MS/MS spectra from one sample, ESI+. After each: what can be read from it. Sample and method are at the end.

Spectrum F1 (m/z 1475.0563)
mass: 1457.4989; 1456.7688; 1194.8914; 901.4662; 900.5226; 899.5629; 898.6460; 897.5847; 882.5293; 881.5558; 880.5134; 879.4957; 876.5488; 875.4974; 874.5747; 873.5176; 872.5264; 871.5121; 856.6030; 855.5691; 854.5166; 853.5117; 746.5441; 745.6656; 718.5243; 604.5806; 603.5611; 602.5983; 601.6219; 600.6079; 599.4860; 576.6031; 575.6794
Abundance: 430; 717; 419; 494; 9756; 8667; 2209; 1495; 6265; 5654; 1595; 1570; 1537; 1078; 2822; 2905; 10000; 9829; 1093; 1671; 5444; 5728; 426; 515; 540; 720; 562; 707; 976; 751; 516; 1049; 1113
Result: Tentative composition C81H152NO17P2+. What was isolated is the M+2 isotope of that ion. Elutes at 66.9 min.

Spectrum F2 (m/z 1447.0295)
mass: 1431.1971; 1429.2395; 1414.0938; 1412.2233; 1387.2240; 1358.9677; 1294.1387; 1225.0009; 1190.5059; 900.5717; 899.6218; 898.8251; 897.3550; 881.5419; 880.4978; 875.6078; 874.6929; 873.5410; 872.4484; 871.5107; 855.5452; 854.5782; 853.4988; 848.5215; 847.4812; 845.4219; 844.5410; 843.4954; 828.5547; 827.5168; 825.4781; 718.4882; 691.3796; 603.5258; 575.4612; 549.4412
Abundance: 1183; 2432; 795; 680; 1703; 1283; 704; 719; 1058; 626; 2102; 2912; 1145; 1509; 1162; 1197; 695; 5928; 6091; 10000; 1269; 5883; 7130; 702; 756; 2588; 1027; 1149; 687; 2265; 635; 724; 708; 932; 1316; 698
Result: Tentative composition C79H150NO17P2+. Much of the strong signal is not assigned to this ion. Elutes at 67.0 min.

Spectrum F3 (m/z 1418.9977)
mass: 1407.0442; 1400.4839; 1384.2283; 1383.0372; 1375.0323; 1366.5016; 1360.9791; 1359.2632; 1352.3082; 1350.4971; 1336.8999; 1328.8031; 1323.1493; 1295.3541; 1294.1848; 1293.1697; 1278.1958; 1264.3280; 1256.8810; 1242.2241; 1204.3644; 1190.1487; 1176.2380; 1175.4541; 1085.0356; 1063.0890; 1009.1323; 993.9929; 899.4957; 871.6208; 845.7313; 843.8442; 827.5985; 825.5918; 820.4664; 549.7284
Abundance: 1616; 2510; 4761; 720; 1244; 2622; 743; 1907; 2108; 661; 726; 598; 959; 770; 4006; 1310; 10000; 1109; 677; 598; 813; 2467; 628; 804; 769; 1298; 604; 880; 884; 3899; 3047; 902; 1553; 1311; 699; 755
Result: Tentative composition C77H146NO17P2+. Much of the strong signal is not assigned to this ion. Elutes at 66.0 min.

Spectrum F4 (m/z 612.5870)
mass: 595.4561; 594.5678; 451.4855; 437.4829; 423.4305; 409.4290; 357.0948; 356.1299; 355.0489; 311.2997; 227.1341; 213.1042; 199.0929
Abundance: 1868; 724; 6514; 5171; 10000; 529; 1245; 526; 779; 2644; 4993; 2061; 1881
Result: Tentative composition C38H78NO4+. A better scan would help confirm this. Elutes at 68.1 min.

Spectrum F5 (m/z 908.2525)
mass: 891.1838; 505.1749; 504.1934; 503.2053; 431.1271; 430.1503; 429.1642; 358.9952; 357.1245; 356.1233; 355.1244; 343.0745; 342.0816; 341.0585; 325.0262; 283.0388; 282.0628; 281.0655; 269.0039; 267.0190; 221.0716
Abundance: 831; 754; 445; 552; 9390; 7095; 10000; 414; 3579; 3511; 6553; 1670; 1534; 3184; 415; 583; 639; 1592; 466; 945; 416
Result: Reads as siloxane background ion. A better scan would help confirm this. Elutes at 66.4 min.

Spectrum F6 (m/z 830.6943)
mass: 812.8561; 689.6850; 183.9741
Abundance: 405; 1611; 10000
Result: Tentative composition C48H97NO7P+. Another ion of the same compound would help confirm this. Much of the strong signal is not assigned to this ion. Elutes at 68.1 min.

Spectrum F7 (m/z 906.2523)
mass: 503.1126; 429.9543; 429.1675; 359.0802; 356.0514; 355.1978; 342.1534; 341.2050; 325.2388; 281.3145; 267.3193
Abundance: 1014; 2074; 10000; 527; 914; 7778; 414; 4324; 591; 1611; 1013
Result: Reads as siloxane background ion. A better scan would help confirm this. Elutes at 66.3 min.

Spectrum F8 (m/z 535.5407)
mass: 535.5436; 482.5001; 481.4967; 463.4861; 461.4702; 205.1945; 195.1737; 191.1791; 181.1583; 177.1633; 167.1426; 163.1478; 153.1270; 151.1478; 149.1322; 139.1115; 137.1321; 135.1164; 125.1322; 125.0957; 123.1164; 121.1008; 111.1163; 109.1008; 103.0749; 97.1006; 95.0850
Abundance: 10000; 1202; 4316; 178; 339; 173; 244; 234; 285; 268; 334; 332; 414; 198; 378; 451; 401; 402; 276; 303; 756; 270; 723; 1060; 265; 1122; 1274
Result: Reads as inorganic or metal-containing ion. A better scan would help confirm this. Elutes at 67.5 min.

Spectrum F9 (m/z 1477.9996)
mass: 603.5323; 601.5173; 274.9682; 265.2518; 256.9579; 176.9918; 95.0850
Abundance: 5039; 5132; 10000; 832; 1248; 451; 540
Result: A weak lead: CL 72:5, C81H148O17P2, [M+Na]+. Elutes at 66.9 min.
Peak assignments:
  274.9682 C3H10NaO9P2+
  265.2518 C18H33O+
  256.9579 C3H8NaO8P2+
  176.9918 C3H7NaO5P+
  95.0850 C7H11+

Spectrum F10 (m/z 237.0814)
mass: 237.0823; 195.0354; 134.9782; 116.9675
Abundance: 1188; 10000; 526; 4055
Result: Likely calcium adduct ion: CaC8H21O3S+. Elutes at 68.0 min.

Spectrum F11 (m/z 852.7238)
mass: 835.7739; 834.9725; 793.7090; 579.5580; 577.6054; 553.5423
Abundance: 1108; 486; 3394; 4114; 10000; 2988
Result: Tentative composition C51H98NO8+. A better scan would help confirm this. Elutes at 67.1 min.

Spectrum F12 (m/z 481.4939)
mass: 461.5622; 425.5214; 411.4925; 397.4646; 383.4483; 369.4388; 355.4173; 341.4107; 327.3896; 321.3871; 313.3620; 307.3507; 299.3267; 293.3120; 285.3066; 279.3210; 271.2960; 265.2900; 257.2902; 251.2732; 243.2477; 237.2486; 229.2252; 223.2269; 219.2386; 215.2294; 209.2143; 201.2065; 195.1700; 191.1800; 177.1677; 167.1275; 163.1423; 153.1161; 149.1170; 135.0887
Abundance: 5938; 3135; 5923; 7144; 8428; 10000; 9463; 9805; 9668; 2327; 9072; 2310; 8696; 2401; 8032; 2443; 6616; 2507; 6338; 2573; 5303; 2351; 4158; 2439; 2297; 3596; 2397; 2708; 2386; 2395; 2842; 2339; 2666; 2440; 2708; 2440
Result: Tentative composition C32H65O2+. A better scan would help confirm this. Much of the strong signal is not assigned to this ion. Elutes at 67.5 min.

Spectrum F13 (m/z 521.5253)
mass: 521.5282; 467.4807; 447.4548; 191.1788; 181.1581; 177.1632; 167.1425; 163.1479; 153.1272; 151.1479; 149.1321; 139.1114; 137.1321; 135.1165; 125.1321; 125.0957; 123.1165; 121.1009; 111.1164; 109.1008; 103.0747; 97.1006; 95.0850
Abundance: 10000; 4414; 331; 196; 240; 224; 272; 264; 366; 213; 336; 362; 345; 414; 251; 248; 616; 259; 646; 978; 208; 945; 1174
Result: Reads as inorganic or metal-containing ion. A better scan would help confirm this. Elutes at 66.9 min.

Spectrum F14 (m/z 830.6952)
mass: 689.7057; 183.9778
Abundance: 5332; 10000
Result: Tentative composition C48H97NO7P+. Another ion of the same compound would help confirm this. Elutes at 67.0 min.

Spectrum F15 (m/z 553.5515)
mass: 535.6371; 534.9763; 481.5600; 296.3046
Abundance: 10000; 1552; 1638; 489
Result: Reads as inorganic or metal-containing ion. Elutes at 67.5 min.

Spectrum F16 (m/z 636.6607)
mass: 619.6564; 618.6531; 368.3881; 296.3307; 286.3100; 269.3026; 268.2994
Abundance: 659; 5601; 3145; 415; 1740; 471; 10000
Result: Tentatively N-[(2S,3R)-3-hydroxyoctadecan-2-yl]tetracosanamide, CCCCCCCCCCCCCCCCCCCCCCCC(=O)NC(C)C(O)CCCCCCCCCCCCCCC or a related isomer (C42H85NO2, [M+H]+). Elutes at 67.0 min.
Peak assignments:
  618.6531 C42H84NO+ (loss of H2O)
  368.3881 C24H50NO+
  296.3307 C20H42N+
  286.3100 C18H40NO+
  268.2994 C18H38N+
Possible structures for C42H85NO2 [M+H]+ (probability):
  N-[(2S,3R)-3-hydroxyoctadecan-2-yl]tetracosanamide, CCCCCCCCCCCCCCCCCCCCCCCC(=O)NC(C)C(O)CCCCCCCCCCCCCCC 0.53
  N-(1-hydroxyoctadecan-2-yl)tetracosanamide, CCCCCCCCCCCCCCCCCCCCCCCC(=O)NC(CO)CCCCCCCCCCCCCCCC 0.05
  none of these 0.42

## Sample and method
Organism: Homo sapiens
MS platform: LTQ Orbitrap Velos
Time: 7 hours
Treatment: MERS-CoV delta4b mutant infection
Material: Calu-3 2B4 cells
Method: lipidomics, positive mode
Data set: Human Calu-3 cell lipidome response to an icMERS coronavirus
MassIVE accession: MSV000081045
